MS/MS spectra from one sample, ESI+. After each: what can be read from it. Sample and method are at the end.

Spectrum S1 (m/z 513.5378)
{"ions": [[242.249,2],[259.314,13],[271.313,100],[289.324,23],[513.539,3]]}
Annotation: Likely inorganic or metal-containing ion. A better scan would help confirm this. (p = 0.78). It comes off at 1204 s.

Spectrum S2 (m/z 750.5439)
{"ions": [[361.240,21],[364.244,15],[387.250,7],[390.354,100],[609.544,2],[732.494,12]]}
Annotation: Tentative composition C43H77NO7P+. A better scan would help confirm this. Much of the strong signal is not assigned to this ion. It comes off at 1249 s.

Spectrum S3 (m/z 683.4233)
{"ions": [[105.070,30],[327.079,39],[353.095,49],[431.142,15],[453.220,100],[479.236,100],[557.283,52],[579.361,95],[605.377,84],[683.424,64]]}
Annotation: Neutral losses: C6H6 to 605.377. Fragments with one fitting formula: 105.070 C8H9+. Formula candidates: C44H60O4P+ (100% of fragment height); C34H59N4O10+ (100% of fragment height). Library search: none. It comes off at 1303 s.

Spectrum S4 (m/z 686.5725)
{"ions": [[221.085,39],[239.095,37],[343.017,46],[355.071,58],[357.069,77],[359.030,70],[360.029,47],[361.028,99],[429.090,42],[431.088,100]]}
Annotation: The ion is C43H76NO5+. It comes off at 1371 s.

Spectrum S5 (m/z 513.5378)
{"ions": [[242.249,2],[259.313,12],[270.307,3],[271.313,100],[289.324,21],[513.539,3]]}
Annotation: Likely inorganic or metal-containing ion. A better scan would help confirm this. (p = 0.77). It comes off at 1219 s.

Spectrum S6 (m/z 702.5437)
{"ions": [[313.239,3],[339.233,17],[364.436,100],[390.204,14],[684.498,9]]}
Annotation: Tentative composition C39H77NO7P+. Much of the strong signal is not assigned to this ion. It comes off at 1324 s.

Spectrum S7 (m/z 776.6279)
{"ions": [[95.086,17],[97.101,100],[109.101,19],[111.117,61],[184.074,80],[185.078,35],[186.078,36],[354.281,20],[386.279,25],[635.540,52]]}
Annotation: Fragments with one fitting formula: 111.117 C8H15+, 109.101 C8H13+, 97.101 C7H13+, 95.086 C7H11+. No formula scored well. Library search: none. It comes off at 1230 s.

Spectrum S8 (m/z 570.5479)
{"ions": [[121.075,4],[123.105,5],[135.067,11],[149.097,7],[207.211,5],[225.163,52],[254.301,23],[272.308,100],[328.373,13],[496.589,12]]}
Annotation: Tentative composition C35H72NO4+. A better scan would help confirm this. Much of the strong signal is not assigned to this ion. It comes off at 1222 s.

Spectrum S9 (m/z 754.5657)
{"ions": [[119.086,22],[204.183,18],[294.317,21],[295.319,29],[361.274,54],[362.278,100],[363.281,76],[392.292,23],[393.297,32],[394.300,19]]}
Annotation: Fragments with one fitting formula: 119.086 C9H11+. No formula scored well. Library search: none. It comes off at 1331 s.

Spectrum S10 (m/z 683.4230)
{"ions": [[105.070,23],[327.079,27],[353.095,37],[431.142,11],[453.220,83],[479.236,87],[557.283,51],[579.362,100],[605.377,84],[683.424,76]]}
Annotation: Neutral losses: C6H6 to 605.377. Fragments with one fitting formula: 105.070 C8H9+. Formula candidates: C34H59N4O10+ (100% of fragment height). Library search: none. It comes off at 1292 s.

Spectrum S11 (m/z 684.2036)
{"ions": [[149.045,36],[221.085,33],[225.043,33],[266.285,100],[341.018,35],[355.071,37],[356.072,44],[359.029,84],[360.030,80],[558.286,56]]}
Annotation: Likely siloxane background ion. A better scan would help confirm this. (p = 0.93). It comes off at 1326 s.

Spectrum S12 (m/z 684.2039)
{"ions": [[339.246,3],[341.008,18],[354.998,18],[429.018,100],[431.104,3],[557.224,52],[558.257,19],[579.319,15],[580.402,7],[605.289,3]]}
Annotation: Likely siloxane background ion. A better scan would help confirm this. (p = 0.93). It comes off at 1332 s.

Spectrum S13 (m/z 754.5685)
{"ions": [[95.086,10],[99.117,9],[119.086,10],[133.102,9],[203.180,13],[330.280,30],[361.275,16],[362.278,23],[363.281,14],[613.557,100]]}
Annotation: Fragments with one fitting formula: 133.102 C10H13+, 119.086 C9H11+, 99.117 C7H15+, 95.086 C7H11+. No formula scored well. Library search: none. It comes off at 1343 s.

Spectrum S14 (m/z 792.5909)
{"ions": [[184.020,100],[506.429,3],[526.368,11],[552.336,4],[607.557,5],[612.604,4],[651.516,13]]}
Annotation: Tentative composition C46H83NO7P+. A better scan would help confirm this. Much of the strong signal is not assigned to this ion. It comes off at 1213 s.

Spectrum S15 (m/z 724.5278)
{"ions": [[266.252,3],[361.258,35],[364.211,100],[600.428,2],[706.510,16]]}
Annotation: Tentative composition C41H75NO7P+. A better scan would help confirm this. It comes off at 1250 s.

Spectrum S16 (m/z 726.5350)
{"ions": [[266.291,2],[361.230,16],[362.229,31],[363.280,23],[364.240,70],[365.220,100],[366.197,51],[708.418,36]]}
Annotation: The ion is C41H75NO7P+. The selected precursor is its M+2 isotope peak. It comes off at 1235 s.

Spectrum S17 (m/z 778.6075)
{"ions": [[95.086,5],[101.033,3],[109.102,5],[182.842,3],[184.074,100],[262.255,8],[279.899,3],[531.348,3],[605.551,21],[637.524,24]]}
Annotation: Fragments with one fitting formula: 109.102 C8H13+, 95.086 C7H11+. No formula scored well. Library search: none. It comes off at 1185 s.

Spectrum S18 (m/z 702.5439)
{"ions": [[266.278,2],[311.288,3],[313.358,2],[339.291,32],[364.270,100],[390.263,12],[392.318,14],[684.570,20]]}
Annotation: Tentative composition C39H77NO7P+. It comes off at 1334 s.

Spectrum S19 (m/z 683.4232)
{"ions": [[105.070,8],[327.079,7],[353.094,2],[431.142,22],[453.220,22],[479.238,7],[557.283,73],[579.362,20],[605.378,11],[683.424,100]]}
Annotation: Neutral losses: C6H6 to 605.378. Fragments with one fitting formula: 105.070 C8H9+. Formula candidates: C34H59N4O10+ (88% of fragment height). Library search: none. It comes off at 1323 s.

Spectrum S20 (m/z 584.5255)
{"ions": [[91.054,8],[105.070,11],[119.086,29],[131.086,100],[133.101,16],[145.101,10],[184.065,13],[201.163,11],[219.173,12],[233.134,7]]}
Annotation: Tentative composition C35H70NO5+. (p = 0.53). It comes off at 1354 s.

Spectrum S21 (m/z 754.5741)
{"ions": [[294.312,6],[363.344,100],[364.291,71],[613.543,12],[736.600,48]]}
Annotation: Tentative composition C43H81NO7P+. Much of the strong signal is not assigned to this ion. It comes off at 1364 s.

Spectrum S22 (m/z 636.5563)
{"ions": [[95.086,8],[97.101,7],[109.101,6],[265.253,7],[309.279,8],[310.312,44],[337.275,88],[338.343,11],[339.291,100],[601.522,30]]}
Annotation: Neutral losses: H2O + NH3 to 601.522. Tentative composition C39H74NO5+. A better scan would help confirm this. (p = 0.79). It comes off at 1365 s.

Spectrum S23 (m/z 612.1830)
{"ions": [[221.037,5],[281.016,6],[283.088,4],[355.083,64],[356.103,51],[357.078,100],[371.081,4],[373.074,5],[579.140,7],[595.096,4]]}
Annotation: Formula candidates: C29H30N3O12+ (86% of fragment height). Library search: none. It comes off at 1247 s.

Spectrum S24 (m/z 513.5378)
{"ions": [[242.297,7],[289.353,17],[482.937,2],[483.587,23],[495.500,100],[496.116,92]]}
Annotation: Likely inorganic or metal-containing ion. A better scan would help confirm this. (p = 0.78). It comes off at 1205 s.

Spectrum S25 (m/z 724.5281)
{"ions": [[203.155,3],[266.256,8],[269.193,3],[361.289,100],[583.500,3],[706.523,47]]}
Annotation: Tentative composition C41H75NO7P+. Likely class: Glycerophospholipids. A better scan would help confirm this. (p = 0.82). It comes off at 1233 s.

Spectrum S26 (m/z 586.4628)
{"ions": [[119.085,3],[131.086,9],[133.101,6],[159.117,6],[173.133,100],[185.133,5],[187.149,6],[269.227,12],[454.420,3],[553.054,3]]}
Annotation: Assigned ions: 269.227 C20H29+, 173.133 C13H17+, 131.086 C10H11+. Tentatively Lutein, CC(C=CC=C(C)C=CC1=C(C)CC(O)CC1(C)C)=CC=CC=C(C)C=CC=C(C)C=CC1C(C)=CC(O)CC1(C)C (C40H56O2, [M+NH4]+). Likely class: Prenol lipids. (p = 0.56). It comes off at 1351 s.
Structure candidates for C40H56O2 [M+NH4]+, most likely first: 0.56 Lutein, CC(C=CC=C(C)C=CC1=C(C)CC(O)CC1(C)C)=CC=CC=C(C)C=CC=C(C)C=CC1C(C)=CC(O)CC1(C)C; 0.04 Lactucaxanthin, CC(C=CC=C(C)C=CC1C(C)=CC(O)CC1(C)C)=CC=CC=C(C)C=CC=C(C)C=CC1C(C)=CC(O)CC1(C)C; 0.40 none of these

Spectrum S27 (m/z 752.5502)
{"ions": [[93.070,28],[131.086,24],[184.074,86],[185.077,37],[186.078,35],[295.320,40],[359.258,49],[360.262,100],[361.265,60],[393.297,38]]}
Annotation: Fragments with one fitting formula: 131.086 C10H11+, 93.070 C7H9+. No formula scored well. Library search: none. It comes off at 1277 s.

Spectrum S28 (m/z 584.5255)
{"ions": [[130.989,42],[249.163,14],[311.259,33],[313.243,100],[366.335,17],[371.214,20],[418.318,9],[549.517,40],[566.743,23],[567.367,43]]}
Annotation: Tentative composition C35H70NO5+. Much of the strong signal is not assigned to this ion. It comes off at 1355 s.

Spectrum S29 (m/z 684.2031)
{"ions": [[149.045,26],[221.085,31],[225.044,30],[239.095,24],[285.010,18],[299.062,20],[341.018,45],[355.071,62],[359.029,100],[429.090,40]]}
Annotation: Likely siloxane background ion. (p = 0.95). It comes off at 1342 s.

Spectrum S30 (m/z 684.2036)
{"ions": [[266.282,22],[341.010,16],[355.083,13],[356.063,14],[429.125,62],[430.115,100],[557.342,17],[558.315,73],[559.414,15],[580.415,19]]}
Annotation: Likely siloxane background ion. A better scan would help confirm this. (p = 0.93). It comes off at 1326 s.

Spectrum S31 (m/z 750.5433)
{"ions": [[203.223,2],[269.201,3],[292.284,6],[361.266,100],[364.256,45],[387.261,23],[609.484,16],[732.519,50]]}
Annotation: Tentative composition C43H77NO7P+. It comes off at 1240 s.

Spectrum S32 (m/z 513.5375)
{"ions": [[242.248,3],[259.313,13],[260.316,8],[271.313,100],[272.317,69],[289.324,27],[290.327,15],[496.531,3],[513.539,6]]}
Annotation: Likely inorganic or metal-containing ion. A better scan would help confirm this. (p = 0.78). It comes off at 1214 s.

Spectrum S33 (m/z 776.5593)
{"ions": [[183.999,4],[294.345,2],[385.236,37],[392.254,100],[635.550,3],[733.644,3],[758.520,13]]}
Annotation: The ion is C45H79NO7P+. A better scan would help confirm this. It comes off at 1320 s.

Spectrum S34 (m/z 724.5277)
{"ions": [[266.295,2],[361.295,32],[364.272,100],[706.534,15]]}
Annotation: Tentative composition C41H75NO7P+. A better scan would help confirm this. It comes off at 1241 s.

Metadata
Organism: Homo sapiens
Mass spectrometer: LTQ Orbitrap Velos
Study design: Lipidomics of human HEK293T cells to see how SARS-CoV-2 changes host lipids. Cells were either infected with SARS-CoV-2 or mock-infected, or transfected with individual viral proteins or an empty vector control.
Run details: treatment: SARS-CoV-2 infection (USA-WA1/2020); strain: HEK293T-ACE2; material: cells
Study: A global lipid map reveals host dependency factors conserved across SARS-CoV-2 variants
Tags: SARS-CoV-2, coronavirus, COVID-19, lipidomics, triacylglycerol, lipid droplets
